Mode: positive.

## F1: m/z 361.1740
- Big peaks, 40-100%: 361.1730 [C17H26N2NaO5+ precursor] 148.0735 [C7H11NNaO+]
- Mid-size peaks, 10-40%: 233.1247
- Small peaks, 0-10%: 120.0812 [C8H10N+] 109.9586 80.9117 86.0964 [C5H12N+] 330.1721
-> Ion formula probably C17H26N2NaO5+. This scan alone may not settle the call. Estimated probability 0.87. Eluted at 2.9 min.

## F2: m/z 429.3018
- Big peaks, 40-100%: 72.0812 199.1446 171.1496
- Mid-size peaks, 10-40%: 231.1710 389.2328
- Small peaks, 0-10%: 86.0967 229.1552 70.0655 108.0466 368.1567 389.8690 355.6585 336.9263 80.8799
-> Ion formula probably C27H41O4+. This spectrum alone may not be enough to confirm it. Some main peaks are unassigned, so the spectrum may be mixed. Eluted at 3.0 min.

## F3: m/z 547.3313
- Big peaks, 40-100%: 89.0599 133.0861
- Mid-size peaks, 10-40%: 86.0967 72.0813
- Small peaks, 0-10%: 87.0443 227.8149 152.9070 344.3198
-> By mass alone: 133.0861 C6H13O3+, 89.0599 C4H9O2+, 87.0443 C4H7O2+, 86.0967 C5H12N+, 72.0813 C4H10N+. Commonly read as 133.0861 (polyethylene glycol unit), 89.0599 (polyethylene glycol unit), though other structures fit. Eluted at 2.9 min.

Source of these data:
Source: Rattus norvegicus
Mass spectrometer: Q Exactive
Study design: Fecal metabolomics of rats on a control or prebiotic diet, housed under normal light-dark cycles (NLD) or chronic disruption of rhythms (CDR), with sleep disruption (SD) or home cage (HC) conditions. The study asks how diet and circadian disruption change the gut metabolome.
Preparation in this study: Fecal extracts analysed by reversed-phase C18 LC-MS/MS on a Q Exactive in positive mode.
Material: feces
Setting: normal light-dark cycle
Treatment: prebiotic diet
Dataset: ONR Primary - Rat - fecal
